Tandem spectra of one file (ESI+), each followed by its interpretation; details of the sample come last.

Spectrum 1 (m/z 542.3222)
1. m=542.3218;h=100 = precursor
2. m=146.9820;h=83 = C2H5NaO4P+
3. m=483.2499;h=81
4. m=484.2541;h=28
5. m=485.2554;h=27
6. m=104.1077;h=23 = C5H14NO+
7. m=121.1005;h=22 = C9H13+
8. m=338.2814;h=18
9. m=321.2184;h=18 = C16H34O4P+
10. m=118.0848;h=17
11. m=55.0535;h=16 = C4H7+
12. m=93.0694;h=15 = C7H9+
13. m=86.0967;h=15 = C5H12N+
14. m=439.2210;h=12 = C21H37NaO6P+
15. m=263.9955;h=12
16. m=207.9966;h=12
17. m=233.9872;h=12
18. m=162.9582;h=10
19. m=359.2618;h=9
20. m=480.2337;h=8
21. m=147.9858;h=8
22. m=376.3013;h=7
23. m=211.1443;h=7
24. m=337.2731;h=7 = C21H37O3+
25. m=204.0846;h=5
26. m=416.2249;h=5
27. m=360.2567;h=5
28. m=468.1633;h=4
29. m=500.2693;h=4
30. m=502.4629;h=4
31. m=419.1779;h=3
32. m=429.2981;h=3
33. m=515.2421;h=3
34. m=485.3239;h=2
35. m=525.3298;h=2
36. m=524.2392;h=2
-> Tentatively the lipid LPC 18:2 (C26H50NO7P, [M+Na]+). Retention 519 s.

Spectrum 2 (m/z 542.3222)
1. m=146.9814;h=100 = C2H5NaO4P+
2. m=86.0967;h=68 = C5H12N+
3. m=337.2743;h=47 = C21H37O3+
4. m=95.0859;h=46 = C7H11+
5. m=57.0695;h=38 = C4H9+
6. m=67.0548;h=32 = C5H7+
7. m=81.0700;h=31 = C6H9+
8. m=111.0808;h=22 = C7H11O+
9. m=96.0899;h=20
10. m=69.0702;h=19 = C5H9+
11. m=93.0710;h=16
12. m=445.9456;h=14
13. m=208.0815;h=14
14. m=128.0816;h=13
15. m=439.2115;h=13
16. m=270.2020;h=13
17. m=483.2562;h=12
18. m=209.0032;h=12
19. m=263.9951;h=11
20. m=175.1473;h=11 = C13H19+
21. m=347.2132;h=10
22. m=83.0832;h=10
23. m=119.0857;h=9 = C9H11+
24. m=407.0951;h=9
25. m=257.1884;h=8 = C16H26NaO+
26. m=135.1187;h=8
27. m=221.7686;h=7
28. m=150.1387;h=6
29. m=319.1259;h=3
30. m=55.0541;h=3
31. m=398.1201;h=3
32. m=267.1016;h=2
33. m=164.1418;h=2
-> Tentatively the lipid LPC 18:2 (C26H50NO7P, [M+Na]+). This scan alone may not settle the call. Retention 518 s.

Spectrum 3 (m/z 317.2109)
1. m=95.0847;h=100 = C7H11+
2. m=91.0544;h=96 = C7H7+
3. m=93.0698;h=90 = C7H9+
4. m=107.0862;h=87 = C8H11+
5. m=215.1432;h=80 = C15H19O+
6. m=121.1009;h=57 = C9H13+
7. m=55.0545;h=55 = C4H7+
8. m=135.1171;h=48 = C10H15+
9. m=67.0531;h=44
10. m=81.0711;h=41
11. m=109.1010;h=39 = C8H13+
12. m=119.0871;h=37
13. m=163.1122;h=37 = C11H15O+
14. m=79.0533;h=33 = C6H7+
15. m=94.0716;h=31
16. m=185.1324;h=31 = C14H17+
17. m=97.0632;h=30
18. m=105.0698;h=30 = C8H9+
19. m=117.0698;h=29 = C9H9+
20. m=92.0572;h=29
21. m=51.0233;h=26 = C4H3+
22. m=142.0784;h=25 = C11H10+•
23. m=129.0700;h=24 = C10H9+
24. m=150.0281;h=23
25. m=78.0461;h=22 = C6H6+•
26. m=258.9470;h=22
27. m=155.0848;h=22 = C12H11+
28. m=173.0963;h=21 = C12H13O+
29. m=69.0701;h=21 = C5H9+
30. m=145.1013;h=20 = C11H13+
31. m=131.0843;h=19
32. m=199.1118;h=19 = C14H15O+
33. m=241.1563;h=19
34. m=143.0863;h=18 = C11H11+
35. m=154.0948;h=18
36. m=156.0887;h=18
-> Ion C20H29O3+, likely [M+H]+ of C20H28O3; structure open. Retention 517 s.

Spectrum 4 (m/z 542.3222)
1. m=55.0545;h=100 = C4H7+
2. m=67.0547;h=81 = C5H7+
3. m=57.0332;h=74 = C3H5O+
4. m=69.0705;h=59 = C5H9+
5. m=146.9797;h=53
6. m=81.0686;h=50
7. m=70.0659;h=42 = C4H8N+
8. m=91.0521;h=38
9. m=57.0700;h=38 = C4H9+
10. m=98.0599;h=36 = C5H8NO+
11. m=161.1314;h=33
12. m=107.0868;h=33
13. m=86.0587;h=29
14. m=95.0857;h=26 = C7H11+
15. m=106.0720;h=26
16. m=158.9690;h=26
17. m=58.9604;h=25
18. m=71.0715;h=22
19. m=86.0951;h=21
20. m=207.9710;h=17
21. m=150.9974;h=15
22. m=135.1164;h=14 = C10H15+
23. m=365.1769;h=13
24. m=292.9607;h=11
25. m=182.0089;h=11
26. m=250.1836;h=10
27. m=100.0622;h=7
28. m=407.2200;h=4 = C19H36O7P+
-> Tentatively the lipid LPC 18:2 (C26H50NO7P, [M+Na]+). This scan alone may not settle the call. Retention 518 s.

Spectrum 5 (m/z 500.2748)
1. m=120.9659;h=100
2. m=337.2745;h=61 = C21H37O3+
3. m=81.0703;h=54 = C6H9+
4. m=195.0030;h=44 = C3H9NaO6P+
5. m=109.1003;h=37 = C8H13+
6. m=55.0550;h=35 = C4H7+
7. m=107.0841;h=31
8. m=377.2627;h=17
9. m=64.9778;h=17
10. m=93.0705;h=16 = C7H9+
11. m=137.1320;h=16 = C10H17+
12. m=83.0855;h=16 = C6H11+
13. m=95.0863;h=15 = C7H11+
14. m=57.0340;h=14 = C3H5O+
15. m=238.1109;h=13
16. m=145.9994;h=12 = C4H5NO3P+
17. m=123.1178;h=12 = C9H15+
18. m=67.0547;h=12 = C5H7+
19. m=182.0058;h=11
20. m=86.0656;h=11
21. m=219.2107;h=9 = C16H27+
22. m=221.1886;h=9 = C13H26NaO+
23. m=79.0558;h=9
24. m=379.2604;h=9 = C19H40O5P+
25. m=232.1329;h=9 = C14H18NO2+
26. m=139.1120;h=8 = C9H15O+
27. m=110.1033;h=8
28. m=220.0223;h=8
29. m=457.2297;h=8
30. m=160.1180;h=8
31. m=176.1508;h=8
32. m=378.2645;h=7
33. m=133.0844;h=7
34. m=103.0403;h=7
35. m=177.9212;h=6
36. m=211.1094;h=6
-> Composition C23H44NNaO7P+; not identified further. This scan alone may not settle the call. Retention 519 s.

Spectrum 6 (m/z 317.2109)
1. m=95.0856;h=100 = C7H11+
2. m=93.0699;h=97 = C7H9+
3. m=81.0708;h=75 = C6H9+
4. m=159.0809;h=69 = C11H11O+
5. m=145.1021;h=60 = C11H13+
6. m=91.0546;h=58 = C7H7+
7. m=79.0547;h=53 = C6H7+
8. m=159.1168;h=52 = C12H15+
9. m=107.0856;h=46 = C8H11+
10. m=119.0862;h=41 = C9H11+
11. m=163.1148;h=39
12. m=131.0842;h=38
13. m=215.1433;h=36 = C15H19O+
14. m=105.0714;h=30
15. m=69.0708;h=29 = C5H9+
16. m=92.0563;h=29
17. m=169.1009;h=26 = C13H13+
18. m=173.0940;h=25
19. m=155.0815;h=24
20. m=174.1009;h=24
21. m=121.1022;h=24
22. m=214.1357;h=24 = C15H18O+•
23. m=103.0935;h=22
24. m=133.0642;h=19 = C9H9O+
25. m=141.0717;h=19
26. m=223.1480;h=19 = C17H19+ loss of C3H10O3
27. m=131.0489;h=19 = C9H7O+
28. m=132.0562;h=18 = C9H8O+•
29. m=94.0720;h=17
30. m=77.0396;h=17 = C6H5+
31. m=261.1606;h=16
32. m=197.1325;h=16 = C15H17+
33. m=192.0899;h=15
34. m=156.0935;h=15 = C12H12+•
35. m=109.1019;h=15 = C8H13+
36. m=189.1483;h=14 = C10H21O3+
-> Ion C20H29O3+, likely [M+H]+ of C20H28O3; structure open. Retention 519 s.

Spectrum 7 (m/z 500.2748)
1. m=67.0547;h=100 = C5H7+
2. m=81.0696;h=88 = C6H9+
3. m=57.0340;h=85 = C3H5O+
4. m=120.9657;h=63
5. m=55.0547;h=60 = C4H7+
6. m=68.0587;h=55
7. m=69.0699;h=52 = C5H9+
8. m=146.9840;h=38 = C4H4O4P+
9. m=180.0908;h=30
10. m=178.9669;h=30
11. m=135.1167;h=28 = C10H15+
12. m=124.9975;h=27
13. m=95.0861;h=26 = C7H11+
14. m=145.9865;h=19
15. m=91.0552;h=19 = C7H7+
16. m=122.9507;h=18
17. m=98.9858;h=17
18. m=165.9843;h=16
19. m=71.0489;h=16 = C4H7O+
20. m=162.0633;h=15
21. m=147.1138;h=14
22. m=109.1022;h=14
23. m=93.0694;h=13 = C7H9+
24. m=110.1088;h=13
25. m=80.0578;h=11
26. m=85.1006;h=10 = C6H13+
27. m=245.0681;h=9
28. m=104.9576;h=9
29. m=154.0643;h=8 = C11H8N+
30. m=146.0578;h=7 = C7H9NNaO+
31. m=173.9894;h=7
32. m=136.9966;h=6 = CH7NaO4P+
33. m=176.9740;h=5
34. m=164.9958;h=5 = C4H6O5P+
35. m=85.0652;h=5 = C5H9O+
36. m=119.0851;h=4 = C9H11+
-> [M+Na]+ of LPE 18:2, C23H44NO7P. This scan alone may not settle the call. Retention 519 s.

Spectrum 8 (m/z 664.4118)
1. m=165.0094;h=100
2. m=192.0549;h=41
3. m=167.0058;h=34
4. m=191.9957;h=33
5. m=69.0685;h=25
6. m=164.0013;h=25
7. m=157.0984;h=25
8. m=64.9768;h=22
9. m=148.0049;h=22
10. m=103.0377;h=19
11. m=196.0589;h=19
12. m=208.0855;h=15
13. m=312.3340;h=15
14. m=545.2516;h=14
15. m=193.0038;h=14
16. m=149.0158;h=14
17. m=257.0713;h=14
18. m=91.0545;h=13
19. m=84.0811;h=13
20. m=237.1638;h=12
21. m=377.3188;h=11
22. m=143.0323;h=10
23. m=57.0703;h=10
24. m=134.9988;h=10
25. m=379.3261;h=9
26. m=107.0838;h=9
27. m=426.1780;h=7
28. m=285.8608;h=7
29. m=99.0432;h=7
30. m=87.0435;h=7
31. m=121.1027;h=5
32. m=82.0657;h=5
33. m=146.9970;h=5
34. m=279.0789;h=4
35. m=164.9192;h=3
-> By mass alone: 91.0545 C7H7+, 84.0811 C5H10N+, 57.0703 C4H9+. Retention 515 s.

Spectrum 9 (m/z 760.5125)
1. m=57.0701;h=100 = C4H9+
2. m=81.0698;h=64 = C6H9+
3. m=83.0859;h=61 = C6H11+
4. m=85.1008;h=57 = C6H13+
5. m=69.0708;h=55 = C5H9+
6. m=67.0549;h=52 = C5H7+
7. m=55.0548;h=48 = C4H7+
8. m=71.0856;h=38 = C5H11+
9. m=123.1179;h=24 = C9H15+
10. m=97.1022;h=24 = C7H13+
11. m=137.1320;h=23 = C10H17+
12. m=106.0502;h=21 = C3H8NO3+
13. m=71.0480;h=20
14. m=119.0861;h=19 = C9H11+
15. m=314.2827;h=19
16. m=95.0865;h=18 = C7H11+
17. m=107.0870;h=17
18. m=99.0780;h=16
19. m=135.1163;h=16 = C10H15+
20. m=328.2724;h=16
21. m=94.0736;h=16
22. m=173.0220;h=15 = C3H10O6P+
23. m=93.0682;h=15
24. m=175.1475;h=15 = C13H19+
25. m=255.1709;h=13
26. m=227.1372;h=12
27. m=110.1072;h=12
28. m=79.0532;h=12
29. m=131.0845;h=12
30. m=84.0795;h=11
31. m=184.0736;h=11 = C5H15NO4P+
32. m=324.9608;h=9
33. m=327.1577;h=9 = C13H28O7P+
34. m=88.0400;h=9 = C3H6NO2+
35. m=250.1062;h=9
36. m=100.0846;h=9
-> Likely the lipid PS 34:2 (C40H74NO10P, [M+H]+). Retention 520 s.

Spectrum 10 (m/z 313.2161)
1. m=211.1470;h=100
2. m=267.2102;h=94 = C20H27+ loss of CH2O2
3. m=225.1635;h=87 = C17H21+ loss of C4H8O2
4. m=147.1163;h=69 = C11H15+
5. m=187.1117;h=56 = C13H15O+
6. m=169.1017;h=52 = C13H13+
7. m=115.0750;h=37 = C6H11O2+
8. m=173.1329;h=25 = C13H17+
9. m=157.0996;h=24
10. m=268.2137;h=23
11. m=69.0704;h=22 = C5H9+
12. m=171.1157;h=21
13. m=95.0853;h=19 = C7H11+
14. m=212.1521;h=17
15. m=313.2127;h=17 = precursor
16. m=183.1162;h=17 = C14H15+
17. m=226.1662;h=15
18. m=97.0646;h=14 = C6H9O+
19. m=185.1322;h=13 = C14H17+
20. m=197.1317;h=13 = C15H17+
21. m=235.1463;h=12
22. m=213.1268;h=11 = C15H17O+
23. m=199.1470;h=9
24. m=81.0685;h=8
25. m=167.1057;h=8
26. m=159.1156;h=8
27. m=148.1221;h=8
28. m=295.2067;h=8 = C21H27O+ loss of H2O
29. m=109.0655;h=7 = C7H9O+
30. m=227.1428;h=7 = C16H19O+ loss of C5H10O
31. m=161.1322;h=7 = C12H17+
32. m=149.0949;h=7
33. m=57.0340;h=7 = C3H5O+
34. m=129.0703;h=6 = C10H9+
35. m=187.1495;h=6
36. m=195.1160;h=6 = C15H15+
-> Composition C21H29O2+; not identified further. Likely class: Prenol lipids. Retention 514 s.

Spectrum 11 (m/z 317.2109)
1. m=317.2115;h=100 = precursor
2. m=271.2061;h=58 = C19H27O+ loss of CH2O2
3. m=253.1933;h=24
4. m=215.1439;h=23 = C15H19O+
5. m=163.1106;h=16
6. m=175.1115;h=15 = C12H15O+
7. m=95.0853;h=15 = C7H11+
8. m=189.1282;h=14 = C13H17O+
9. m=201.1278;h=13 = C14H17O+
10. m=216.1460;h=11
11. m=256.1810;h=11
12. m=229.1577;h=10
13. m=197.1333;h=10 = C15H17+
14. m=272.2094;h=9
15. m=299.1987;h=9
16. m=190.1323;h=8
17. m=273.2198;h=8
18. m=109.1139;h=8
19. m=93.0727;h=8
20. m=201.1637;h=8 = C15H21+
21. m=273.1847;h=8 = C18H25O2+ loss of C2H4O
22. m=107.0845;h=7
23. m=105.0691;h=7 = C8H9+
24. m=132.0885;h=6
25. m=123.1174;h=6 = C9H15+
26. m=119.0862;h=6 = C9H11+
27. m=261.1507;h=6
28. m=199.1084;h=6
29. m=121.0648;h=5 = C8H9O+
30. m=217.1465;h=5
31. m=149.0978;h=5
32. m=149.1343;h=5
33. m=229.1980;h=5
34. m=108.0873;h=4
35. m=225.1620;h=4
36. m=162.1342;h=4
-> Ion C20H29O3+, likely [M+H]+ of C20H28O3; structure open. Retention 516 s.

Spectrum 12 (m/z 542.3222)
1. m=146.9807;h=100
2. m=86.0965;h=86 = C5H12N+
3. m=57.0345;h=48 = C3H5O+
4. m=337.2735;h=35 = C21H37O3+
5. m=56.0580;h=24
6. m=123.1159;h=22
7. m=104.1075;h=16 = C5H14NO+
8. m=182.0051;h=16
9. m=95.0857;h=15 = C7H11+
10. m=67.0539;h=14 = C5H7+
11. m=178.0614;h=13 = C4H14NNaO3P+
12. m=110.0199;h=12
13. m=93.0703;h=12 = C7H9+
14. m=441.2546;h=11
15. m=150.1345;h=11
16. m=97.1013;h=11 = C7H13+
17. m=86.0614;h=10
18. m=219.2089;h=10
19. m=147.9873;h=10
20. m=71.0747;h=10
21. m=303.2198;h=10
22. m=107.0832;h=9
23. m=296.9958;h=9
24. m=137.1316;h=8 = C10H17+
25. m=303.1391;h=8
26. m=249.1824;h=8 = C14H26NaO2+
27. m=176.9780;h=8
28. m=59.0749;h=8
29. m=82.0727;h=8
30. m=439.2047;h=6
31. m=264.1790;h=6
32. m=209.0345;h=6 = C8H11NaO3P+
33. m=467.2023;h=6
34. m=120.9658;h=5
35. m=57.0707;h=5 = C4H9+
36. m=55.0543;h=5 = C4H7+
-> Tentative composition C26H50NNaO7P+. This scan alone may not settle the call. Retention 519 s.

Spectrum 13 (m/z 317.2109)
1. m=107.0866;h=100
2. m=197.1317;h=86 = C15H17+
3. m=131.0860;h=85 = C10H11+
4. m=145.1012;h=78 = C11H13+
5. m=95.0853;h=61 = C7H11+
6. m=159.1168;h=57 = C12H15+
7. m=79.0551;h=50 = C6H7+
8. m=93.0699;h=46 = C7H9+
9. m=81.0688;h=46
10. m=143.0855;h=46 = C11H11+
11. m=105.0696;h=45 = C8H9+
12. m=155.0864;h=42 = C12H11+
13. m=215.1438;h=40 = C15H19O+
14. m=119.0854;h=38 = C9H11+
15. m=67.0538;h=34 = C5H7+
16. m=163.1109;h=34 = C11H15O+
17. m=173.1339;h=30
18. m=169.0993;h=30
19. m=163.1239;h=29
20. m=57.0332;h=29 = C3H5O+
21. m=146.1046;h=28
22. m=175.1094;h=25
23. m=91.0548;h=25 = C7H7+
24. m=94.0738;h=24
25. m=133.1004;h=24 = C10H13+
26. m=109.0998;h=23
27. m=263.1848;h=23
28. m=173.0967;h=22 = C12H13O+
29. m=88.0768;h=22
30. m=159.0801;h=20 = C11H11O+
31. m=83.0860;h=20 = C6H11+
32. m=162.1335;h=19
33. m=121.0997;h=19
34. m=68.0579;h=19
35. m=55.0543;h=18 = C4H7+
36. m=253.1917;h=18
-> Ion C20H29O3+, likely [M+H]+ of C20H28O3; structure open. Retention 516 s.
Possible structures for C20H28O3 [M+H]+ (probability): CC(C)c1ccc2c(c1)C(O)CC1C(C)(C(=O)O)CCCC21C 0.07; CC(C)(O)c1ccc2c(c1)CCC1C(C)(C(=O)O)CCCC21C 0.06; none of these 0.87

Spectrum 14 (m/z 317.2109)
1. m=317.2119;h=100 = precursor
2. m=271.2069;h=49
3. m=163.1110;h=20 = C11H15O+
4. m=272.2090;h=16
5. m=187.1099;h=14
6. m=95.0856;h=13 = C7H11+
7. m=229.1578;h=12
8. m=197.1321;h=12 = C15H17+
9. m=215.1432;h=11 = C15H19O+
10. m=189.1265;h=11
11. m=253.1958;h=10 = C19H25+ loss of CH2O2 + H2O
12. m=107.0857;h=10 = C8H11+
13. m=147.1167;h=10 = C11H15+
14. m=171.1177;h=9 = C13H15+
15. m=261.1492;h=9 = C16H21O3+ loss of C4H8
16. m=155.0851;h=8 = C12H11+
17. m=93.0690;h=8 = C7H9+
18. m=149.0958;h=8 = C10H13O+
19. m=105.0690;h=7 = C8H9+
20. m=243.1376;h=7 = C16H19O2+ loss of C4H10O
21. m=159.1172;h=7 = C12H15+
22. m=121.1021;h=7 = C9H13+
23. m=203.1085;h=6
24. m=150.0913;h=6
25. m=273.2206;h=6 = C19H29O+ loss of CO2
26. m=129.0693;h=6 = C10H9+
27. m=216.1443;h=6
28. m=147.0797;h=5 = C10H11O+
29. m=275.1635;h=5 = C17H23O3+ loss of C3H6
30. m=157.1028;h=5
31. m=243.2119;h=5 = C18H27+ loss of C2H2O3
32. m=109.1010;h=5 = C8H13+
33. m=299.2067;h=5
34. m=179.1443;h=5
35. m=159.0780;h=5
36. m=139.1124;h=5 = C9H15O+
-> Ion C20H29O3+, likely [M+H]+ of C20H28O3; structure open. Likely class: Prenol lipids. Retention 512 s.
Possible structures for C20H28O3 [M+H]+ (probability): 7-oxo-13-epi-pimara-8,15-dien-18-oic acid, C=CC1(C)CCC2=C(C1)C(=O)CC1C(C)(C(=O)O)CCCC21C 0.15; C=CC1(C)CCC2=C(CCC3C(C)(C(=O)O)CCCC23C)C1=O 0.09; C=CC1(C)CC2CCC3C(C)(C(=O)O)CCCC3(C)C2=CC1=O 0.06; CC(C)C1=CCC2C(=CCC3C(C)(C(=O)O)CCCC23C)C1=O 0.05; C=C1C(=O)C23CCC4C(C)(C(=O)O)CCCC4(C)C2CCC1C3 0.04; none of these 0.61

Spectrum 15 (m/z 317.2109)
1. m=317.2114;h=100 = precursor
2. m=271.2056;h=63 = C19H27O+ loss of CH2O2
3. m=272.2088;h=30
4. m=189.1291;h=18
5. m=147.1167;h=14 = C11H15+
6. m=93.0693;h=14 = C7H9+
7. m=163.1136;h=12
8. m=187.1465;h=11
9. m=243.2118;h=10 = C18H27+ loss of C2H2O3
10. m=155.0860;h=10 = C12H11+
11. m=169.1015;h=10 = C13H13+
12. m=197.1355;h=9
13. m=261.1845;h=9 = C17H25O2+ loss of C3H4O
14. m=185.1333;h=9 = C14H17+
15. m=161.0969;h=9 = C11H13O+
16. m=261.1499;h=9
17. m=71.0116;h=8
18. m=253.1972;h=8
19. m=175.1153;h=7
20. m=229.1606;h=7
21. m=125.0960;h=7 = C8H13O+
22. m=107.0829;h=7
23. m=102.0657;h=7
24. m=135.0807;h=7 = C9H11O+
25. m=247.1295;h=6
26. m=121.0996;h=6
27. m=187.1088;h=6
28. m=244.2159;h=6
29. m=124.1197;h=6
30. m=215.1432;h=6 = C15H19O+
31. m=191.1421;h=6
32. m=157.0992;h=5
33. m=198.1335;h=5
34. m=300.2018;h=5
35. m=216.1483;h=4
36. m=151.1108;h=4 = C10H15O+
-> Ion C20H29O3+, likely [M+H]+ of C20H28O3; structure open. Retention 517 s.

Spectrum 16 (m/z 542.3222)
1. m=55.0543;h=100 = C4H7+
2. m=81.0709;h=55 = C6H9+
3. m=57.0340;h=53 = C3H5O+
4. m=86.0964;h=42 = C5H12N+
5. m=79.0532;h=33
6. m=197.0970;h=27 = C14H13O+
7. m=93.0687;h=27
8. m=111.9749;h=26
9. m=95.0869;h=25
10. m=67.0544;h=24 = C5H7+
11. m=342.2424;h=24
12. m=71.0743;h=21
13. m=69.0701;h=20 = C5H9+
14. m=109.0997;h=20
15. m=328.1147;h=19
16. m=120.9538;h=18
17. m=77.0391;h=17 = C6H5+
18. m=189.1481;h=13 = C10H21O3+
19. m=109.0647;h=13 = C7H9O+
20. m=176.9768;h=11
21. m=107.0845;h=11
22. m=68.0570;h=11
23. m=148.9827;h=8
24. m=177.0323;h=8
25. m=301.1985;h=7
26. m=221.9357;h=6
27. m=86.0361;h=5
28. m=133.0640;h=5 = C9H9O+
29. m=227.0410;h=5
30. m=220.0213;h=4
31. m=104.1085;h=2
-> Ion C26H50NNaO7P+, likely [M+Na]+ of C26H50NO7P; structure open. This scan alone may not settle the call. Retention 519 s.

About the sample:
Species: Tolypocladium inflatum
MS platform: 6545 Q-TOF LC/MS
Study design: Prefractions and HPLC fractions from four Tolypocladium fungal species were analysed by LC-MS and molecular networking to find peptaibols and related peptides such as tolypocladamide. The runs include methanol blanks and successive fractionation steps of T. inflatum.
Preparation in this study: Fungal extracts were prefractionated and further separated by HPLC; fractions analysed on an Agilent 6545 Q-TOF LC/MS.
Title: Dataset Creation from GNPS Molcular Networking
